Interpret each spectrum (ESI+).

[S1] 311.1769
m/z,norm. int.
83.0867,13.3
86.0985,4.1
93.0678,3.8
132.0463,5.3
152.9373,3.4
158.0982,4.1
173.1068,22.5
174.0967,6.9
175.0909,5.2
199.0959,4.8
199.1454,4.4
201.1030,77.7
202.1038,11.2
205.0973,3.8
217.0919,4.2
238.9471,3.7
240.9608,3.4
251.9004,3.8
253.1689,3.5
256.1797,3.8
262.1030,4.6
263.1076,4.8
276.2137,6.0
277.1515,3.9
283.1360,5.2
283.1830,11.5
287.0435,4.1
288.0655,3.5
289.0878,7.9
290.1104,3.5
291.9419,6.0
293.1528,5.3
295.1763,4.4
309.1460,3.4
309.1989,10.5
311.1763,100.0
Ion C19H23N2O2+, likely [M+H]+ of C19H22N2O2; structure open. Observed at 245 s.
Structure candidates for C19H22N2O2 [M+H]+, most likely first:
  O=C(C1CCCCC1)N1C=C2c3ccccc3CCN2C(=O)C1: 38%
  not listed: 62%
Peak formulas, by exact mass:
  m/z 173.1068 C11H13N2+
  m/z 201.1030 C12H13N2O+
  m/z 205.0973 C11H13N2O2+
  m/z 253.1689 C17H21N2+ loss of C2H2O2
  m/z 311.1763 precursor

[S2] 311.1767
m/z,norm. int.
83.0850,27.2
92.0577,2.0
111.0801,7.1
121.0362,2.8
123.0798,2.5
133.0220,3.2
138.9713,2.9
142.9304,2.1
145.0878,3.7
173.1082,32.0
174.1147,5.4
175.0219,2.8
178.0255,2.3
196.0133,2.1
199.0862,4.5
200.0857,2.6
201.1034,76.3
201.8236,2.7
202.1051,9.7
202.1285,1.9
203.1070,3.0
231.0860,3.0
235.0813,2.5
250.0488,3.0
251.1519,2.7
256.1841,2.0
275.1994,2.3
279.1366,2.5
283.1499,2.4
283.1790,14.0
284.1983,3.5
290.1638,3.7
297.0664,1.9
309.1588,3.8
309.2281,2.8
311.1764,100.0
Composition C19H23N2O2+; not identified further. A better scan would help confirm this. Observed at 247 s.

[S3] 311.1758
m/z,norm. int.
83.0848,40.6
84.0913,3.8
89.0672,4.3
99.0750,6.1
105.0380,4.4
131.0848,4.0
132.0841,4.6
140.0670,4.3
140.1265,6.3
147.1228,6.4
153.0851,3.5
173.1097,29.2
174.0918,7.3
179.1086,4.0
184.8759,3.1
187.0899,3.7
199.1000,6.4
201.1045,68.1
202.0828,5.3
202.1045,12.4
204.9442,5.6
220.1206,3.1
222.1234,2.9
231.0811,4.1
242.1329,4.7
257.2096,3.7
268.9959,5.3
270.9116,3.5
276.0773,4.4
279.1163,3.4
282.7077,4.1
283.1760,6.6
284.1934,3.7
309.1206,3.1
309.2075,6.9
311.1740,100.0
Ion C19H23N2O2+, likely [M+H]+ of C19H22N2O2; structure open. Observed at 248 s.

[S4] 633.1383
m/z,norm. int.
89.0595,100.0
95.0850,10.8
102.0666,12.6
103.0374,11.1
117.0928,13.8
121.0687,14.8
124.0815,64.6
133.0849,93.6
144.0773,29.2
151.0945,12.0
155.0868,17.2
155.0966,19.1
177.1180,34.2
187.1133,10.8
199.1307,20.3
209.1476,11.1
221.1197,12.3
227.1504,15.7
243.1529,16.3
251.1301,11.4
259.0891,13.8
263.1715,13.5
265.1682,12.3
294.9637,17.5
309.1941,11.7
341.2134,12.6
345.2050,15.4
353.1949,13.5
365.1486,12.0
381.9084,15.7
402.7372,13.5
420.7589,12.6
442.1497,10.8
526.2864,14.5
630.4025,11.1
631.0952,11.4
Low-mass fragments fit 95.0850 C7H11+, 89.0595 C4H9O2+. Observed at 249 s.

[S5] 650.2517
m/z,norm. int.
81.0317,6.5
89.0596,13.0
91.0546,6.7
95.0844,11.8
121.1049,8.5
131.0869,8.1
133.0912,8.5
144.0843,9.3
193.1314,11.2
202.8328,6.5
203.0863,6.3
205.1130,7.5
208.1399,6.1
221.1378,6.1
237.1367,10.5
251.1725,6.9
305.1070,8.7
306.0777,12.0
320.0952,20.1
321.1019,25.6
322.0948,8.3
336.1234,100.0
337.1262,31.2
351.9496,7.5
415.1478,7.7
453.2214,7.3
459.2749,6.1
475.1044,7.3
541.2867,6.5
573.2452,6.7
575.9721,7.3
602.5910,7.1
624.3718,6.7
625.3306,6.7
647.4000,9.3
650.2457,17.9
Low-mass fragments fit 91.0546 C7H7+, 89.0596 C4H9O2+. Observed at 252 s.

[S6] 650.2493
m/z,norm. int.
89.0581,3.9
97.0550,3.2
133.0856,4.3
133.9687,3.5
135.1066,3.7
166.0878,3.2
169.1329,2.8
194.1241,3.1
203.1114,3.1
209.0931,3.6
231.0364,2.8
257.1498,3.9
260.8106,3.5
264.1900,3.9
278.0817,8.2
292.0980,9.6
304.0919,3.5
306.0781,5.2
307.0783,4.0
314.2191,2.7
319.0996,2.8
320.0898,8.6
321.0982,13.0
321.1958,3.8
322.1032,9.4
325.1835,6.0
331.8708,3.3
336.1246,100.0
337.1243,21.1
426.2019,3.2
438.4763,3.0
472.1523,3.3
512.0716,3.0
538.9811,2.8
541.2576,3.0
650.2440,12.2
Ion formula probably C37H36N3O8+. Observed at 255 s.
Peak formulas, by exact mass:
  m/z 278.0817 C17H12NO3+
  m/z 292.0980 C18H14NO3+
  m/z 320.0898 C19H14NO4+
  m/z 322.1032 C14H16N3O6+
  m/z 336.1246 C23H16N2O+•
  m/z 337.1243 C15H19N3O6+•
  m/z 650.2440 precursor

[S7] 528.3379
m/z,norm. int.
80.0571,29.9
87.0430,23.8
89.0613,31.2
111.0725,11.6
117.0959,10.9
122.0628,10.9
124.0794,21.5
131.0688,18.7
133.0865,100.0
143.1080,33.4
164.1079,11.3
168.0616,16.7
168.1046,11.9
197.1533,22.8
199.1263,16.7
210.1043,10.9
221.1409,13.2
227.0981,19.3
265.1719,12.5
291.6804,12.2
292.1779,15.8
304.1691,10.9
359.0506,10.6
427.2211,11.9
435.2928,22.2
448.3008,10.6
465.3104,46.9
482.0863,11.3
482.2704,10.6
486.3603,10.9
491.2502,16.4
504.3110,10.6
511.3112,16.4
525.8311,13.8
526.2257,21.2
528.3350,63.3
Ion formula probably C24H50NO11+. Observed at 257 s.

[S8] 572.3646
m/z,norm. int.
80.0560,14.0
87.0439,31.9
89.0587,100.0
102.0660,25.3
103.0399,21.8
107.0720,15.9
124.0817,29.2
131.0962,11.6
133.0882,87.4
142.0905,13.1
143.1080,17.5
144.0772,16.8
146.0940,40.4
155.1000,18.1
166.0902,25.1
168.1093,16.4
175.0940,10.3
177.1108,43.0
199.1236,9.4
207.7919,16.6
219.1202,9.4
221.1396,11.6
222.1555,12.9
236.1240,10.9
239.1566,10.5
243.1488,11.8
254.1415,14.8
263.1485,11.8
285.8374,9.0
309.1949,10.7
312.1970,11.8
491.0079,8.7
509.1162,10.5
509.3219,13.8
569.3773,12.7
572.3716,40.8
Ion formula probably C26H54NO12+. Observed at 259 s.
Peak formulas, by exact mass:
  m/z 87.0439 C4H7O2+
  m/z 89.0587 C4H9O2+
  m/z 107.0720 C7H9N+•
  m/z 263.1485 C12H23O6+
  m/z 312.1970 C20H26NO2+

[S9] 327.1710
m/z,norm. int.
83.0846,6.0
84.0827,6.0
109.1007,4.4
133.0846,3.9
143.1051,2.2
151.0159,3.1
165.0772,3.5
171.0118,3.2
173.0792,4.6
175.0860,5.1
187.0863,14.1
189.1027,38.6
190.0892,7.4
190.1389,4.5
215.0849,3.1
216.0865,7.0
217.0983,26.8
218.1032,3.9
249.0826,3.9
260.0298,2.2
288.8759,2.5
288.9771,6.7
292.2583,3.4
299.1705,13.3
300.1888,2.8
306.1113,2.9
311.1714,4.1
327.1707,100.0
Ion formula probably C19H23N2O3+. Observed at 260 s.

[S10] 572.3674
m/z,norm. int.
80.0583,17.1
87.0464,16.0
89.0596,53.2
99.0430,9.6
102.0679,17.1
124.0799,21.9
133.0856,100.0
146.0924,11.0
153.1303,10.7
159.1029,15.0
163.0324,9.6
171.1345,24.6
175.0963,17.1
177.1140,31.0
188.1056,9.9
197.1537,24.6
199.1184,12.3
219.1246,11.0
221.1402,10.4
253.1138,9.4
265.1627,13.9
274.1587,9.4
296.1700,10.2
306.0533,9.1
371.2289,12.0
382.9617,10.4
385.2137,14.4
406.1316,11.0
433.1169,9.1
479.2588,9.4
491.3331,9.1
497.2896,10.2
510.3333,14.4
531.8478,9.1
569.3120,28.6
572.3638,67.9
Ion formula probably C26H54NO12+. A better scan would help confirm this. Observed at 261 s.
Peak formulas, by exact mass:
  m/z 89.0596 C4H9O2+
  m/z 99.0430 C5H7O2+
  m/z 159.1029 C11H13N+•
  m/z 175.0963 C8H15O4+
  m/z 188.1056 C12H14NO+
  m/z 197.1537 C12H21O2+
  m/z 219.1246 C13H17NO2+•
  m/z 265.1627 C12H25O6+
  m/z 274.1587 C20H20N+
  m/z 296.1700 C12H26NO7+
  m/z 371.2289 C16H35O9+
  m/z 572.3638 precursor

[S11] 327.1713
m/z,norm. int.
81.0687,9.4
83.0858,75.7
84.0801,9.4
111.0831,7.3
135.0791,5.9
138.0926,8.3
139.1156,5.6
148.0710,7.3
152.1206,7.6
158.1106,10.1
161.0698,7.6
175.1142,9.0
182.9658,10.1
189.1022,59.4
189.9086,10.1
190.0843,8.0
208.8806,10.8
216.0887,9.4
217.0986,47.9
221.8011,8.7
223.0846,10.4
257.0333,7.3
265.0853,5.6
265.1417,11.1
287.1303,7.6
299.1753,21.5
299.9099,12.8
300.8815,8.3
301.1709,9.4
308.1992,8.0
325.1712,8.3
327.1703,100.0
Ion C19H23N2O3+, likely [M+H]+ of C19H22N2O3; structure open. Observed at 261 s.

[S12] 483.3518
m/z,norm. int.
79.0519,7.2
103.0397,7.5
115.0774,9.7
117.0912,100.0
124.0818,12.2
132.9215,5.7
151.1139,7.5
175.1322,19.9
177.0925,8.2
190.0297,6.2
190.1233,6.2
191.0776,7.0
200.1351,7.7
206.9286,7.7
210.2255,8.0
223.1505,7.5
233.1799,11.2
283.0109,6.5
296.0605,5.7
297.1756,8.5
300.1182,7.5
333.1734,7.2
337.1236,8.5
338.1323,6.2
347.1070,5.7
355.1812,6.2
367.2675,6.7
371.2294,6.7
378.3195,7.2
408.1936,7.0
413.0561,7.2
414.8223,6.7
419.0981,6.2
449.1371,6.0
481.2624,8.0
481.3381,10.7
Likely PPG (8), CC(O)COC(C)COC(C)COC(C)COC(C)COC(C)COC(C)COC(C)CO (C24H50O9, [M+H]+). Likely class: Organooxygen compounds. Observed at 261 s.
Structure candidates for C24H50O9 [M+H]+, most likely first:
  PPG (8), CC(O)COC(C)COC(C)COC(C)COC(C)COC(C)COC(C)COC(C)CO: 83%
  CC(O)COC(C)COC(C)COC(C)COCC(C)OCC(C)OCC(C)OCC(C)O: 4%
  not listed: 13%
Peak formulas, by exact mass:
  m/z 103.0397 C4H7O3+
  m/z 117.0912 C6H13O2+
  m/z 175.1322 C9H19O3+
  m/z 367.2675 C18H39O7+

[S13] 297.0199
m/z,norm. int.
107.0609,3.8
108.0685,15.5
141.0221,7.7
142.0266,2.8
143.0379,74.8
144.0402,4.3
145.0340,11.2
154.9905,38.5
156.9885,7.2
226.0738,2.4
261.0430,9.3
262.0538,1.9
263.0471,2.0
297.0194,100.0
Ion formula probably C16H12Cl2Na+. This ion alone may not settle the call. Some main peaks are unassigned, so the spectrum may be mixed. Observed at 261 s.

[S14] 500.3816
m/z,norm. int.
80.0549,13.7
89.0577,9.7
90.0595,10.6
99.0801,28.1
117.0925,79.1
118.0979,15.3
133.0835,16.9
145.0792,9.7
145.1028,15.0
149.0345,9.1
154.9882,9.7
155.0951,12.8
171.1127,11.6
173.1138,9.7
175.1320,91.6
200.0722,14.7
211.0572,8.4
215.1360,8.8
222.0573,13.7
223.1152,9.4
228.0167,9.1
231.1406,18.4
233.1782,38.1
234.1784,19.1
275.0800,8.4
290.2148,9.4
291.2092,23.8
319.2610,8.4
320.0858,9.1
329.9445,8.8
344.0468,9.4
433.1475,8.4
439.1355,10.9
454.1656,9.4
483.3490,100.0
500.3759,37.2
Ion formula probably C24H54NO9+. A better scan would help confirm this. Observed at 262 s.

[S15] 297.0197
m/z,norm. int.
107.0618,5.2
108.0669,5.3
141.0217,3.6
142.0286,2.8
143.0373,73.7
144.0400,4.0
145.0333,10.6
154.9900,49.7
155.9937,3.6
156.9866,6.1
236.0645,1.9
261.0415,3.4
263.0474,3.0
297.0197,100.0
[M+H]+ of C13H10Cl2N2O2; a weak lead is N-(4-amino-2-chlorophenyl)-5-chloro-2-hydroxybenzamide, Nc1ccc(NC(=O)c2cc(Cl)ccc2O)c(Cl)c1 or something close to it. Likely class: Benzene and substituted derivatives. Observed at 262 s.
Structure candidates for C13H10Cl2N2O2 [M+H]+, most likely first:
  N-(4-amino-2-chlorophenyl)-5-chloro-2-hydroxybenzamide, Nc1ccc(NC(=O)c2cc(Cl)ccc2O)c(Cl)c1: 37%
  N-(4-amino-3-chlorophenyl)-5-chloro-2-hydroxybenzamide, Nc1ccc(NC(=O)c2cc(Cl)ccc2O)cc1Cl: 6%
  N-(4-amino-2-chlorophenyl)-4-chloro-2-hydroxybenzamide, Nc1ccc(NC(=O)c2ccc(Cl)cc2O)c(Cl)c1: 6%
  not listed: 51%
Peak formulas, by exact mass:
  m/z 141.0217 C6H6ClN2+
  m/z 143.0373 C6H8ClN2+
  m/z 154.9900 C7H4ClO2+
  m/z 261.0415 C13H10ClN2O2+ loss of HCl
  m/z 297.0197 precursor

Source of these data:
Organism or sample type: Homo sapiens
Mass spectrometer: maXis
Study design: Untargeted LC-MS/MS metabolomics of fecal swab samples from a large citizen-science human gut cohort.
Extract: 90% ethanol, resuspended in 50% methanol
Clinical group: healthy
Material: feces
Dataset: AmericanGut3K dataset
